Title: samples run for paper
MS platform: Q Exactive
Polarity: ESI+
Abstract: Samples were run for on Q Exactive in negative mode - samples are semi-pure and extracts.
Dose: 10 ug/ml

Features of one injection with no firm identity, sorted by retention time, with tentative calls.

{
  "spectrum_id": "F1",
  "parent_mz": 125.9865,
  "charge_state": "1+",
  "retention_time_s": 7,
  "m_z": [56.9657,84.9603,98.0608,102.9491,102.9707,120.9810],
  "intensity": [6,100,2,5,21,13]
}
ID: Reads as calcium adduct ion (CaC3H4NO2+).

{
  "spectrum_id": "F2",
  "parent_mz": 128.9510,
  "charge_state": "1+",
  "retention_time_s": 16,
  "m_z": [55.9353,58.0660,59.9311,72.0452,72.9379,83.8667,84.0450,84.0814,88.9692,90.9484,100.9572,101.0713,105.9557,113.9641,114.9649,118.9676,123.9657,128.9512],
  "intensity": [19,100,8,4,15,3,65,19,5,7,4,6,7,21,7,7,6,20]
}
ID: No confident formula. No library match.

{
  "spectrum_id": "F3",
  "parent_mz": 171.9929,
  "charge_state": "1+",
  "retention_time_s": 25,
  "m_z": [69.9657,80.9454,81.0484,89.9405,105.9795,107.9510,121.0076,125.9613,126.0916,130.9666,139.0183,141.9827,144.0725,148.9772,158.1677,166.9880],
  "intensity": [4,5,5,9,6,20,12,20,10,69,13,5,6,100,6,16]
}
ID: Likely inorganic or metal-containing ion.

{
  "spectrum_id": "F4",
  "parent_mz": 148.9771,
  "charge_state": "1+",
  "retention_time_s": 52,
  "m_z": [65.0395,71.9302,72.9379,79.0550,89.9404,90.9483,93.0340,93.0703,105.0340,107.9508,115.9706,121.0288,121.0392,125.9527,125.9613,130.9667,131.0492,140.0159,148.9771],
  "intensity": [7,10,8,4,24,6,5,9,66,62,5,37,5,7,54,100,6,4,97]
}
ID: Likely inorganic or metal-containing ion.

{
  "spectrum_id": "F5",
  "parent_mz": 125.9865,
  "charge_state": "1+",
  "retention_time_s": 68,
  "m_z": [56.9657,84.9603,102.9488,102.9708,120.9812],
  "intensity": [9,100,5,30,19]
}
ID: Reads as calcium adduct ion (CaC3H4NO2+).

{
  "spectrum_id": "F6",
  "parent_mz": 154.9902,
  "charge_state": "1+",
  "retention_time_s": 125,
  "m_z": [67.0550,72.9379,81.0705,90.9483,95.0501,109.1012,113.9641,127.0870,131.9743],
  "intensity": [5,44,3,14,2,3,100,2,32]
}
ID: Likely inorganic or metal-containing ion.

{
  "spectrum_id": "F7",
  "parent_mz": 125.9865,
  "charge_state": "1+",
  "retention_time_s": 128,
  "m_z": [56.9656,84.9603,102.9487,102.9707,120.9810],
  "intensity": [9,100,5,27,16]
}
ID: Reads as calcium adduct ion (CaC3H4NO2+).

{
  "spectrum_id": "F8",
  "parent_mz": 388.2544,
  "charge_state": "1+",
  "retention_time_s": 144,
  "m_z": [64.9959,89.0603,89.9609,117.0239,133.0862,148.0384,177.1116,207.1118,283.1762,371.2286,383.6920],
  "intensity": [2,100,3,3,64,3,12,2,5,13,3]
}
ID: Likely Octaethylene glycol, OCCOCCOCCOCCOCCOCCOCCOCCO (C16H34O9, [M+NH4]+). Likely class: Organooxygen compounds.
Peak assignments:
  m/z 89.0603 C4H9O2+ (*CCOCCO)
  m/z 133.0862 C6H13O3+ (*CCOCCOCCO)
  m/z 283.1762 C12H27O7+ (*OCCOCCOCCOCCOCCOCCO)
  m/z 371.2286 C16H35O9+ (NH3 lost)
Structure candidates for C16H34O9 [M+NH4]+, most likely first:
  Octaethylene glycol, OCCOCCOCCOCCOCCOCCOCCOCCO (0.89)
  none of these (0.11)

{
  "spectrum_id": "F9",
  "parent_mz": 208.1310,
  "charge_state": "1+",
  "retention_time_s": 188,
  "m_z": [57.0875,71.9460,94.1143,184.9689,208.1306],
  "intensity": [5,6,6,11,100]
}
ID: Composition C10H19NNaO2+; not identified further. Another ion of the same compound would help confirm this.

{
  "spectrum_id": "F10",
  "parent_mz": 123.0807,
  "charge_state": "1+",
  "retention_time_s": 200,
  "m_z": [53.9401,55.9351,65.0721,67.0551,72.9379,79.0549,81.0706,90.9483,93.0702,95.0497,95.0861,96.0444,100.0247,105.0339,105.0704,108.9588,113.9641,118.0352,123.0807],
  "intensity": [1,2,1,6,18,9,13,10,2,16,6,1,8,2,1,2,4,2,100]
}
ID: Ion C8H11O+, likely [M+H]+ of C8H10O; structure open. This scan alone may not settle the call.
Peak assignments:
  m/z 67.0551 C5H7+ (C3H4O lost)
  m/z 79.0549 C6H7+ (C2H4O lost)
  m/z 81.0706 C6H9+ (C2H2O lost)
  m/z 93.0702 C7H9+ (CH2O lost)
  m/z 95.0497 C6H7O+ (C2H4 lost)
  m/z 95.0861 C7H11+ (CO lost)
  m/z 105.0704 C8H9+ (H2O lost)
  m/z 123.0807 C8H11O+ precursor
Structure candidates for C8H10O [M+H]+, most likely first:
  4-Ethylphenol, CCc1ccc(O)cc1 (0.13)
  1-Phenylethanol, CC(O)c1ccccc1 (0.06)
  2-Ethylphenol, CCc1ccccc1O (0.03)
  2-Methylbenzyl alcohol, Cc1ccccc1CO (0.03)
  none of these (0.75)

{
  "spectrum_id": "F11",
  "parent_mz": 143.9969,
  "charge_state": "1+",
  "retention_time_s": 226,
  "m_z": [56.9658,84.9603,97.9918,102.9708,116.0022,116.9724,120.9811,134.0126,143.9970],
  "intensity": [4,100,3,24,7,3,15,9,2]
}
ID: Reads as calcium adduct ion (CaC4H5N2Na+).

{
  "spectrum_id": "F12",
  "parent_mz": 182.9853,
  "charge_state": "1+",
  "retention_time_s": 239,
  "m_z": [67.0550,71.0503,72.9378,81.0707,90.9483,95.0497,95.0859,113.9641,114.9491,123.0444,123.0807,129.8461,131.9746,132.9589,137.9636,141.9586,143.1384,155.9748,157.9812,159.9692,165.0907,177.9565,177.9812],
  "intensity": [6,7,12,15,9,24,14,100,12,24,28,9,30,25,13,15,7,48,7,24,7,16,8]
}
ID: Likely inorganic or metal-containing ion.

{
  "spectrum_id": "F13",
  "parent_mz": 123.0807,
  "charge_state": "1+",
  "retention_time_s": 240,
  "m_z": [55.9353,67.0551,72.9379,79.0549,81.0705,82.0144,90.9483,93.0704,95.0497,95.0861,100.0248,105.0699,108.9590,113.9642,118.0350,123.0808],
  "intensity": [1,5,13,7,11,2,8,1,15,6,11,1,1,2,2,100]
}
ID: Ion C8H11O+, likely [M+H]+ of C8H10O; structure open.
Peak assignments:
  m/z 67.0551 C5H7+ (C3H4O lost)
  m/z 79.0549 C6H7+ (C2H4O lost)
  m/z 81.0705 C6H9+ (C2H2O lost)
  m/z 93.0704 C7H9+ (CH2O lost)
  m/z 95.0497 C6H7O+ (C2H4 lost)
  m/z 95.0861 C7H11+ (CO lost)
  m/z 105.0699 C8H9+ (H2O lost)
  m/z 123.0808 C8H11O+ precursor
Structure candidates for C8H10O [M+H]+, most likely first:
  4-Ethylphenol, CCc1ccc(O)cc1 (0.06)
  1-Phenylethanol, CC(O)c1ccccc1 (0.04)
  2-Ethylphenol, CCc1ccccc1O (0.04)
  2-Methylbenzyl alcohol, Cc1ccccc1CO (0.03)
  none of these (0.83)

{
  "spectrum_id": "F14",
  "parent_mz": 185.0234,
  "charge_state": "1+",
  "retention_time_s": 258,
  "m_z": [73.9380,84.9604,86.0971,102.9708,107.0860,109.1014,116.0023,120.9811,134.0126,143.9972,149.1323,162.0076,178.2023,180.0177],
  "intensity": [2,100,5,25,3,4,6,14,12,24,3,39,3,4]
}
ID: Reads as calcium adduct ion (CaC5H9N2O3+).

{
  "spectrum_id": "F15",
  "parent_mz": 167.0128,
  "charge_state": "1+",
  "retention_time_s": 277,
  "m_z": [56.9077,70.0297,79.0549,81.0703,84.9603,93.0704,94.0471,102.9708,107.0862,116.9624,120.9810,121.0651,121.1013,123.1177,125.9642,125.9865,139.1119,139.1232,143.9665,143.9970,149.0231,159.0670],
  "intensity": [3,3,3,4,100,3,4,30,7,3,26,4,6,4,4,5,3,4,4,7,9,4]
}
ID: Likely inorganic or metal-containing ion.

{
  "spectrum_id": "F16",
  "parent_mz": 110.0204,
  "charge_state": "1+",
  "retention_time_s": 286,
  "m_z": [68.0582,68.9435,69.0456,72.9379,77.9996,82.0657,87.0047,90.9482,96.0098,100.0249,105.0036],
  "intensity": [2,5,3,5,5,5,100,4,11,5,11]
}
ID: Reads as magnesium adduct ion (MgC2H4N3O+).

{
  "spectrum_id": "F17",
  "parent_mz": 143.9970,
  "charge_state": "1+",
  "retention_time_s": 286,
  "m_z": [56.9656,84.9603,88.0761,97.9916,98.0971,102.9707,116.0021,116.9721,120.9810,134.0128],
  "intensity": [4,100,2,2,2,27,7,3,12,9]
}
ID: Reads as calcium adduct ion (CaC4H5N2Na+).

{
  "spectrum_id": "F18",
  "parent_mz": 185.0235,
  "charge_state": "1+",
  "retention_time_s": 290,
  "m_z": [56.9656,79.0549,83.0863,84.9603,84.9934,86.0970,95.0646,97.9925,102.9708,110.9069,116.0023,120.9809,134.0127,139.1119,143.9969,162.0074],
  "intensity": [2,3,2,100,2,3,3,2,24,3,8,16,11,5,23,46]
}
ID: Reads as calcium adduct ion (CaC5H9N2O3+).

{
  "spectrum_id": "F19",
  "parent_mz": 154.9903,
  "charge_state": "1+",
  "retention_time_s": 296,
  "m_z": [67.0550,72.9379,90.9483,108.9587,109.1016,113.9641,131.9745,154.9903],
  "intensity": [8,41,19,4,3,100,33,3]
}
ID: Likely inorganic or metal-containing ion.
